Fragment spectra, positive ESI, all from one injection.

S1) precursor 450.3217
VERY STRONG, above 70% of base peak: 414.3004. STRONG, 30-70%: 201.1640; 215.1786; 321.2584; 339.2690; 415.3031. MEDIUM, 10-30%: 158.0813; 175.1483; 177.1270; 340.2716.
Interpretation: [M+H]+ of C26H43NO5, probably Glycoursodeoxycholic acid, CC(CCC(=O)NCC(=O)O)C1CCC2C3C(O)CC4CC(O)CCC4(C)C3CCC12C. Likely class: Steroids and steroid derivatives. (p = 0.84). Retention 351 s.
Possible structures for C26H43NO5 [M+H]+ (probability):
- Glycoursodeoxycholic acid, CC(CCC(=O)NCC(=O)O)C1CCC2C3C(O)CC4CC(O)CCC4(C)C3CCC12C 0.84
- glycodeoxycholic acid, CC(CCC(=O)NCC(=O)O)C1CCC2C3CCC4CC(O)CCC4(C)C3CC(O)C12C 0.03
- other 0.13
Assigned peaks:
- 414.3004: C26H40NO3+ loss of 2 H2O
- 339.2690: C24H35O+
- 321.2584: C24H33+
- 215.1786: C16H23+
- 201.1640: C15H21+
- 177.1270: C12H17O+
- 175.1483: C13H19+
- 158.0813: C7H12NO3+ (piece *C(C)CCC(=O)NCC(=O)O)

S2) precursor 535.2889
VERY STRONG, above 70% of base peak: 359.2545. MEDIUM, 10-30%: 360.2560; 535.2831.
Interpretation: Likely formula C27H44O9 ([M+Na]+, ion C27H44NaO9+). Likely class: Steroids and steroid derivatives. A better scan would help confirm this. (p = 0.90). Retention 318 s.
Possible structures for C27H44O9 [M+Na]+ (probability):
- Pregnanetriol 3a-O-b-glucuronide, CC(O)C1(O)CCC2C3CCC4CC(OC5OC(C(=O)O)C(O)C(O)C5O)CCC4(C)C3CCC21C 0.08
- CC(O)C1CCC2C3CC(O)C4CC(OC5OC(C(=O)O)C(O)C(O)C5O)CCC4(C)C3CCC12C 0.04
- other 0.88
Assigned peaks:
- 535.2831: C27H44NaO9+ (precursor)
- 359.2545: C21H36NaO3+

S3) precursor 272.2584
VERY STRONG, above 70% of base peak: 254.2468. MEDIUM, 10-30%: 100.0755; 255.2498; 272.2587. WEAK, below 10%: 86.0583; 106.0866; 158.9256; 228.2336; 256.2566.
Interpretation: Likely formula C16H33NO2 ([M+H]+, ion C16H34NO2+). (p = 0.80). Retention 354 s.
Possible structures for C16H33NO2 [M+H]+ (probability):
- CCCCCCCCCCCCN1CCOC(O)C1 (in silico) 0.11
- other 0.89
Assigned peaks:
- 272.2587: C16H34NO2+ (precursor)
- 254.2468: C16H32NO+ loss of H2O
- 106.0866: C4H12NO2+
- 100.0755: C5H10NO+

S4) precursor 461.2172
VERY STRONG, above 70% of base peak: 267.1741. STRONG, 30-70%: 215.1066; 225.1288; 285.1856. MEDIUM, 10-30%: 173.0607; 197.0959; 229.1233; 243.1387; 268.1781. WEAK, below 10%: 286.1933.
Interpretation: Likely formula C25H32O8 ([M+H]+, ion C25H33O8+). (p = 0.86). Retention 339 s.
Assigned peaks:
- 285.1856: C19H25O2+
- 267.1741: C19H23O+
- 243.1387: C16H19O2+
- 215.1066: C14H15O2+
- 197.0959: C14H13O+

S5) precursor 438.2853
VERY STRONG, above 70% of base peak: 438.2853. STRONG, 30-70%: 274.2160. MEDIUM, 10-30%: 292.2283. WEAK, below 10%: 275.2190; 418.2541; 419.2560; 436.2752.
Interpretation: Tentative composition C24H40NO6+. (p = 0.57). Retention 284 s.
Assigned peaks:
- 438.2853: C24H40NO6+ (precursor)
- 274.2160: C18H28NO+

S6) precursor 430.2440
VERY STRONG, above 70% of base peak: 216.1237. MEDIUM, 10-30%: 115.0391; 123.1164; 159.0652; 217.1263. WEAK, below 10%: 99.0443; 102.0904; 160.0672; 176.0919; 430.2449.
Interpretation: [M+H]+ of C21H35NO8, probably COC(=O)CCC(=O)OCCN1C(C)(C)CC(OC(=O)CCC(=O)OC)CC1(C)C. Likely class: Carboxylic acids and derivatives. (p = 0.78). Retention 238 s.
Possible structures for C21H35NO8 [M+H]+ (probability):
- COC(=O)CCC(=O)OCCN1C(C)(C)CC(OC(=O)CCC(=O)OC)CC1(C)C 0.78
- other 0.22
Assigned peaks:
- 430.2449: C21H36NO8+ (precursor)
- 216.1237: C10H18NO4+
- 176.0919: C7H14NO4+
- 159.0652: C7H11O4+ (piece *CCOC(=O)CCC(=O)OC)
- 123.1164: C9H15+
- 115.0391: C5H7O3+ (piece *C(=O)CCC(=O)OC)
- 102.0904: C5H12NO+
- 99.0443: C5H7O2+

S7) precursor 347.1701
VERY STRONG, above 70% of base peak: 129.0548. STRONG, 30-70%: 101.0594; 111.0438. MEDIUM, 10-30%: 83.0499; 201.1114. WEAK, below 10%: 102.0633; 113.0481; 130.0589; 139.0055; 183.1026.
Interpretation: Likely formula C16H26O8 ([M+H]+, ion C16H27O8+). (p = 0.89). Retention 286 s.
Possible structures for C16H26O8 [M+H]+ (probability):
- 6-[4-(5-carboxypentanoyloxy)butoxy]-6-oxohexanoic acid, O=C(O)CCCCC(=O)OCCCCOC(=O)CCCCC(=O)O 0.46
- 6-[3-(5-carboxypentanoyloxy)butoxy]-6-oxohexanoic acid, CC(CCOC(=O)CCCCC(=O)O)OC(=O)CCCCC(=O)O 0.15
- CC(COC(=O)CCCCC(=O)O)COC(=O)CCCCC(=O)O 0.05
- other 0.34
Assigned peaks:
- 201.1114: C10H17O4+
- 129.0548: C6H9O3+
- 111.0438: C6H7O2+
- 101.0594: C5H9O2+
- 83.0499: C5H7O+

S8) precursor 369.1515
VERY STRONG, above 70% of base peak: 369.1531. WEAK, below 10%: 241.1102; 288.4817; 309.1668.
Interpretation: Ion formula C16H26NaO8+; adduct and structure open. This ion alone may not settle the call. Retention 283 s.

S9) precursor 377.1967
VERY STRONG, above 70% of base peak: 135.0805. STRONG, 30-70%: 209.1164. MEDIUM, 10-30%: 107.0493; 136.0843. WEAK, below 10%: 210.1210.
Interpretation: [M+H]+ of C21H28O6, probably Bisphenol A bis(2,3-dihydroxypropyl) ether, CC(C)(c1ccc(OCC(O)CO)cc1)c1ccc(OCC(O)CO)cc1. Likely class: Benzene and substituted derivatives. (p = 0.85). Retention 289 s.
Possible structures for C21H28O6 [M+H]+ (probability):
- Bisphenol A bis(2,3-dihydroxypropyl) ether, CC(C)(c1ccc(OCC(O)CO)cc1)c1ccc(OCC(O)CO)cc1 0.85
- other 0.15
Assigned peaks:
- 209.1164: C12H17O3+ (piece *C(C)(C)c1ccc(OCC(O)CO)cc1)
- 135.0805: C9H11O+
- 107.0493: C7H7O+

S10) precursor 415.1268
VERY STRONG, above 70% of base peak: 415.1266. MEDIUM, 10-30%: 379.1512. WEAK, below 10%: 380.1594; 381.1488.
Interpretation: Tentative composition C25H25ClNaS+. A better scan would help confirm this. Retention 271 s.

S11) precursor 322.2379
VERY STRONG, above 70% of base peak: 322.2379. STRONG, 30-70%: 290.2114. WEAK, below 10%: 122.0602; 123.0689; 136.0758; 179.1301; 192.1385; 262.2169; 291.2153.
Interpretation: Tentatively methyl 12-(5-hydroxy-6-methyl-2-pyridinyl)dodecanoate, COC(=O)CCCCCCCCCCCc1ccc(O)c(C)n1 or a related isomer (C19H31NO3, [M+H]+). (p = 0.51). Retention 319 s.
Possible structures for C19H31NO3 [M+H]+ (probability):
- methyl 12-(5-hydroxy-6-methyl-2-pyridinyl)dodecanoate, COC(=O)CCCCCCCCCCCc1ccc(O)c(C)n1 0.27
- other 0.73
Assigned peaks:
- 322.2379: C19H32NO3+ (precursor)
- 290.2114: C18H28NO2+ loss of CH4O
- 262.2169: C17H28NO+ loss of C2H4O2
- 192.1385: C12H18NO+
- 179.1301: C11H17NO+•
- 136.0758: C8H10NO+
- 122.0602: C7H8NO+

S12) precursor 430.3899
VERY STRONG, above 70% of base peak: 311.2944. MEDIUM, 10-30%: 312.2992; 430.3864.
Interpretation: Tentative composition C25H52NO4+. (p = 0.80). Retention 482 s.
Possible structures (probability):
- bis(2-hydroxyethyl)-methyl-(2-octadecanoyloxyethyl)azanium, CCCCCCCCCCCCCCCCCC(=O)OCC[N+](C)(CCO)CCO as [M]+ 0.23
- 2-(2-prop-2-enoxyethoxy)ethyl octadecanoate, C=CCOCCOCCOC(=O)CCCCCCCCCCCCCCCCC as [M+NH4]+ 0.07
- other 0.70
Assigned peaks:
- 430.3864: C25H52NO4+ (precursor)
- 311.2944: C20H39O2+

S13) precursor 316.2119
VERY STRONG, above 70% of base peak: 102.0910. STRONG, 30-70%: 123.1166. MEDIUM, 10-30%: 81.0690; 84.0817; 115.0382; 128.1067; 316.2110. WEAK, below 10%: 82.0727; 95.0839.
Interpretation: Likely formula C16H29NO5 ([M+H]+, ion C16H30NO5+). Likely class: Fatty Acyls. (p = 0.90). Retention 179 s.
Possible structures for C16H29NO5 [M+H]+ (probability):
- COC(=O)CCC(=O)OCCN1C(C)(C)CC(O)CC1(C)C 0.11
- CC1(C)CC(OC(=O)CCCC(=O)O)CC(C)(C)N1CCO (in silico) 0.03
- COC(=O)CCC(=O)OC1CC(C)(C)N(CCO)C(C)(C)C1 (in silico) 0.03
- other 0.83
Assigned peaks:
- 316.2110: C16H30NO5+ (precursor)
- 128.1067: C7H14NO+
- 123.1166: C9H15+
- 115.0382: C5H7O3+
- 102.0910: C5H12NO+
- 81.0690: C6H9+

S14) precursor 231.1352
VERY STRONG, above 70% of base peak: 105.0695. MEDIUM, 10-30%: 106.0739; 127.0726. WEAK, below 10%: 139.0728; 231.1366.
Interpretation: Likely formula C11H14N6 ([M+H]+, ion C11H15N6+). Likely class: Benzene and substituted derivatives. (p = 0.79). Retention 218 s.
Possible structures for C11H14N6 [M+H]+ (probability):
- 2-N-[(2-methylphenyl)methyl]-1,3,5-triazine-2,4,6-triamine, Cc1ccccc1CNc1nc(N)nc(N)n1 0.50
- 2-N-[(4-methylphenyl)methyl]-1,3,5-triazine-2,4,6-triamine, Cc1ccc(CNc2nc(N)nc(N)n2)cc1 0.04
- other 0.46

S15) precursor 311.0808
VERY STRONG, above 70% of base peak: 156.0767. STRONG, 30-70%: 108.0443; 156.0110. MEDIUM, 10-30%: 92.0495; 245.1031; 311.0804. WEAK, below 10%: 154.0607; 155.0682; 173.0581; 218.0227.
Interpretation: [M+H]+ of C12H14N4O4S, probably Sulfadimethoxine, COc1cc(NS(=O)(=O)c2ccc(N)cc2)nc(OC)n1. Likely class: Benzene and substituted derivatives. (p = 0.79). Retention 267 s.
Possible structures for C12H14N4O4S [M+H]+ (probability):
- Sulfadimethoxine, COc1cc(NS(=O)(=O)c2ccc(N)cc2)nc(OC)n1 0.79
- sulphamoprine, COc1cc(OC)nc(NS(=O)(=O)c2ccc(N)cc2)n1 0.09
- Sulfadoxine, COc1ncnc(NS(=O)(=O)c2ccc(N)cc2)c1OC 0.05
- other 0.07
Assigned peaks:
- 311.0804: C12H15N4O4S+ (precursor)
- 245.1031: C12H13N4O2+ loss of H2O2S
- 218.0227: C6H8N3O4S+ (piece *S(=O)(=O)Nc1cc(OC)nc(OC)n1)
- 156.0767: C6H10N3O2+ (piece *Nc1cc(OC)nc(OC)n1)
- 156.0110: C6H6NO2S+ (piece *S(=O)(=O)c1ccc(N)cc1)
- 154.0607: C6H8N3O2+ (piece *Nc1cc(OC)nc(OC)n1)
- 108.0443: C6H6NO+
- 92.0495: C6H6N+ (piece *c1ccc(N)cc1)

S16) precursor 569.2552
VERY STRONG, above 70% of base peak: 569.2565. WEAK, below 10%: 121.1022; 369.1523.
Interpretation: Likely formula C26H42O12 ([M+Na]+, ion C26H42NaO12+). This ion alone may not settle the call. (p = 0.71). Retention 348 s.
Assigned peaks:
- 569.2565: C26H42NaO12+ (precursor)
- 369.1523: C16H26NaO8+

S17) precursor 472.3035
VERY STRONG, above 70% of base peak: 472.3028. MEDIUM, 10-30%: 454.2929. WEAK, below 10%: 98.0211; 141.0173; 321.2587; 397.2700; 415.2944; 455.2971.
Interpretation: Likely Glycoursodeoxycholic acid, CC(CCC(=O)NCC(=O)O)C1CCC2C3C(O)CC4CC(O)CCC4(C)C3CCC12C or a close isomer (C26H43NO5, [M+Na]+). Likely class: Steroids and steroid derivatives. (p = 0.79). Retention 351 s.
Possible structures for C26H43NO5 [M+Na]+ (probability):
- Glycoursodeoxycholic acid, CC(CCC(=O)NCC(=O)O)C1CCC2C3C(O)CC4CC(O)CCC4(C)C3CCC12C 0.22
- Glycohyodeoxycholic acid, CC(CCC(=O)NCC(=O)O)C1CCC2C3CC(O)C4CC(O)CCC4(C)C3CCC12C 0.07
- glycodeoxycholic acid, CC(CCC(=O)NCC(=O)O)C1CCC2C3CCC4CC(O)CCC4(C)C3CC(O)C12C 0.06
- other 0.65
Assigned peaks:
- 472.3028: C26H43NNaO5+ (precursor)
- 454.2929: C26H41NNaO4+ loss of H2O
- 397.2700: C24H38NaO3+ loss of C2H5NO2
- 321.2587: C24H33+
- 141.0173: C6H5O4+
- 98.0211: C2H5NNaO2+

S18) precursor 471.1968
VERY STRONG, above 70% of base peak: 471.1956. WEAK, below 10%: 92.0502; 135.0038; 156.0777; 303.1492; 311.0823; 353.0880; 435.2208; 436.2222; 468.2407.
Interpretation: Precursor loses HCl to 435.2208. Retention 226 s.

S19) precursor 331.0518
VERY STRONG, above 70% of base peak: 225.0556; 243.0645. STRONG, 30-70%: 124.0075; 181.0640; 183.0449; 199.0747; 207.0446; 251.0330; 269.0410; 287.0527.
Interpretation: Reads as calcium adduct ion (CaC12H19O6S+). (p = 0.72). Retention 18 s.

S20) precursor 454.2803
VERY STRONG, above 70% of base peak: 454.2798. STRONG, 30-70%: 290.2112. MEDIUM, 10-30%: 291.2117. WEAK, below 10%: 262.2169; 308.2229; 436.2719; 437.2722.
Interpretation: Likely formula C24H39NO7 ([M+H]+, ion C24H40NO7+). (p = 0.87). Retention 273 s.
Assigned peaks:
- 454.2798: C24H40NO7+ (precursor)
- 308.2229: C18H30NO3+
- 290.2112: C18H28NO2+
- 262.2169: C17H28NO+

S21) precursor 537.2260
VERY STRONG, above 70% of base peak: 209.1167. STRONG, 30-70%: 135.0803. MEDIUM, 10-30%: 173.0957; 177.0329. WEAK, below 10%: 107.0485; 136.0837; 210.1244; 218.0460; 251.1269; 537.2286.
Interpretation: Likely formula C26H36N2O8S ([M+H]+, ion C26H37N2O8S+). (p = 0.80). Retention 269 s.
Possible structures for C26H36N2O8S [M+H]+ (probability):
- CC(C)(c1ccc(OCC(O)CO)cc1)c1ccc(OCC(O)CSCC(N)C(=O)NCC(=O)O)cc1 (in silico) 0.16
- other 0.84
Assigned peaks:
- 537.2286: C26H37N2O8S+ (precursor)
- 251.1269: C14H19O4+
- 209.1167: C12H17O3+
- 173.0957: C12H13O+
- 135.0803: C9H11O+
- 107.0485: C7H7O+

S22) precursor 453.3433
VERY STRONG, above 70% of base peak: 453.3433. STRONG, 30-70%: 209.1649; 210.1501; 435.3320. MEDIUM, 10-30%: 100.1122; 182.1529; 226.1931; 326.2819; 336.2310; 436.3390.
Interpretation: Ion formula C24H45N4O4+; adduct and structure open. Likely class: Lactams. (p = 1.00). Retention 235 s.
Assigned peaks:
- 453.3433: C24H45N4O4+ (precursor)
- 436.3390: C24H44N4O3+•
- 435.3320: C24H43N4O3+ loss of H2O
- 209.1649: C12H21N2O+
- 100.1122: C6H14N+

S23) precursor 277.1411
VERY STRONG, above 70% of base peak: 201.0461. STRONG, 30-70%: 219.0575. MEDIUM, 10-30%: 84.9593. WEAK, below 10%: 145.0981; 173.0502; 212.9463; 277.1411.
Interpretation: Ion formula C14H22NaO4+; adduct and structure open. This ion alone may not settle the call. Much of the strong signal is not assigned to this ion. Retention 334 s.

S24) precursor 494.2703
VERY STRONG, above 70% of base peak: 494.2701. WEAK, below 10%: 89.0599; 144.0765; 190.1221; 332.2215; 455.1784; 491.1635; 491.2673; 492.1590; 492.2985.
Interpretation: By mass alone: 144.0765 C5H10N3O2+, 89.0599 C4H9O2+. Possible markers: 89.0599 (polyethylene glycol unit). Retention 264 s.

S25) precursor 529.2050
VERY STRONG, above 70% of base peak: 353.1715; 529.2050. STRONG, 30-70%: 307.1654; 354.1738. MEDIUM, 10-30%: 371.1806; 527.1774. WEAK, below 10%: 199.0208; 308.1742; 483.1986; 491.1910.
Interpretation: Tentative composition C26H34NaO10+. This ion alone may not settle the call. (p = 0.75). Retention 339 s.
Assigned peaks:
- 529.2050: C26H34NaO10+ (precursor)
- 491.1910: C25H31O10+ loss of CH3Na
- 483.1986: C25H32NaO8+ loss of CH2O2
- 353.1715: C20H26NaO4+
- 307.1654: C19H24NaO2+
- 199.0208: C6H8NaO6+

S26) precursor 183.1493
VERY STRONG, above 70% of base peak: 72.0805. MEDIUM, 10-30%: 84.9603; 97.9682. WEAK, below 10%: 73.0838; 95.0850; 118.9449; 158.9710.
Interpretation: Tentative composition C10H19N2O+. (p = 0.84). Retention 254 s.
Assigned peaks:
- 95.0850: C7H11+ loss of C3H8N2O
- 72.0805: C4H10N+

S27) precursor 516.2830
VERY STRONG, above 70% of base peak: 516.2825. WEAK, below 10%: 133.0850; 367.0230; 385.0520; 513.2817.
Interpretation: Tentative composition C22H46NO10S+. A better scan would help confirm this. Retention 268 s.

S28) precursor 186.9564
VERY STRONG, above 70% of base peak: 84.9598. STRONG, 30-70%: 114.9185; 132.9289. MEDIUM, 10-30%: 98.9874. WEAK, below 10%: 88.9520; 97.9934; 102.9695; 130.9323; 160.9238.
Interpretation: Likely inorganic or metal-containing ion. (p = 0.80). Retention 12 s.

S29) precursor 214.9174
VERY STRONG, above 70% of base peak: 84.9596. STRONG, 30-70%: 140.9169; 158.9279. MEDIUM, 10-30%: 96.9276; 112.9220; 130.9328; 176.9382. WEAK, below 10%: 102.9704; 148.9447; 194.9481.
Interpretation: Likely inorganic or metal-containing ion. (p = 0.80). Retention 13 s.

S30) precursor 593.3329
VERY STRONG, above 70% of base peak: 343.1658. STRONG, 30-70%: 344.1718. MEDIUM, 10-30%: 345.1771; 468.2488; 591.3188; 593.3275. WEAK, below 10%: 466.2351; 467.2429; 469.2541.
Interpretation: Likely formula C33H44N4O6 ([M+H]+, ion C33H45N4O6+). Likely class: Tetrapyrroles and derivatives. (p = 0.88). Retention 280 s.
Possible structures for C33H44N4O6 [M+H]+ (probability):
- CCC1=C(C)C(=O)NC1CC1=NC(=Cc2[nH]c(CC3NC(=O)C(CC)C3C)c(C)c2CCC(=O)O)C(CCC(=O)O)=C1C (in silico) 0.12
- CCC=C(C)C(Cc1[nH]c(C=C2N=C(CC3NC(=O)C(C)=C3CC)C(C)=C2CCC(=O)O)c(CCC(=O)O)c1C)NC=O 0.04
- other 0.84
Assigned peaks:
- 593.3275: C33H45N4O6+ (precursor)
- 468.2488: C26H34N3O5+
- 467.2429: C28H35O6+
- 344.1718: C19H24N2O4+•
- 343.1658: C19H23N2O4+

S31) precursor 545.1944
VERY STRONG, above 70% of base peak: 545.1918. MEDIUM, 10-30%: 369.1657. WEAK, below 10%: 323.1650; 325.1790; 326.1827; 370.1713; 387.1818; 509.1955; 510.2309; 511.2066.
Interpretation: Precursor loses H2S to 511.2066. Tentative formulas, best first: C27H33N2O8S+, score 0.15. Retention 295 s.

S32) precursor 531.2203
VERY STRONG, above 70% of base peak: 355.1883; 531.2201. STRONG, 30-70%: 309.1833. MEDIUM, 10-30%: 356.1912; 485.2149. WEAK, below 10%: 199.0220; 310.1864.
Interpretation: Likely formula C26H36O10 ([M+Na]+, ion C26H36NaO10+). (p = 0.90). Retention 359 s.
Assigned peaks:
- 531.2201: C26H36NaO10+ (precursor)
- 485.2149: C25H34NaO8+ loss of CH2O2
- 355.1883: C20H28NaO4+
- 309.1833: C19H26NaO2+
- 199.0220: C6H8NaO6+

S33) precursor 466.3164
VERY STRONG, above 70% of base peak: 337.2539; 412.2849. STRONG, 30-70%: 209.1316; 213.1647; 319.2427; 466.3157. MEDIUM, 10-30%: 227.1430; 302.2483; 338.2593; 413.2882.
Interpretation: Tentatively glycocholic acid, CC(CCC(=O)NCC(=O)O)C1CCC2C3C(O)CC4CC(O)CCC4(C)C3CC(O)C12C (C26H43NO6, [M+H]+). Likely class: Steroids and steroid derivatives. (p = 0.55). Retention 318 s.
Possible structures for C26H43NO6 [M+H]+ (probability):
- glycocholic acid, CC(CCC(=O)NCC(=O)O)C1CCC2C3C(O)CC4CC(O)CCC4(C)C3CC(O)C12C 0.55
- CC(CCC(=O)NCC(=O)O)C1CCC2C3(O)CCC4CC(O)CCC4(C)C3CC(O)C12C 0.06
- other 0.39
Assigned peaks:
- 466.3157: C26H44NO6+ (precursor)
- 412.2849: C26H38NO3+ loss of 3 H2O
- 319.2427: C24H31+
- 302.2483: C20H32NO+
- 227.1430: C16H19O+
- 209.1316: C16H17+

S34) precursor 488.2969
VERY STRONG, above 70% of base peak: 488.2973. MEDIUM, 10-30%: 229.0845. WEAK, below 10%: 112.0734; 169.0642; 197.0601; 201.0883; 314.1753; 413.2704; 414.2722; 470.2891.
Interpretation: Tentative composition C26H43NNaO6+. Likely class: Steroids and steroid derivatives. (p = 0.69). Retention 319 s.
Assigned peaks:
- 488.2973: C26H43NNaO6+ (precursor)
- 470.2891: C26H41NNaO5+ loss of H2O
- 414.2722: C24H39NaO4+•
- 201.0883: C11H14NaO2+
- 197.0601: C13H9O2+
- 169.0642: C12H9O+
- 112.0734: C4H11NNaO+

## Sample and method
Sample origin: Homo sapiens
MS platform: maXis
Preparation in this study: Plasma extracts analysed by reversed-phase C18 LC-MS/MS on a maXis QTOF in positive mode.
Material: blood plasma
Method: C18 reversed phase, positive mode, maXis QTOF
Title: ONR - Human-Plasma - QTOF
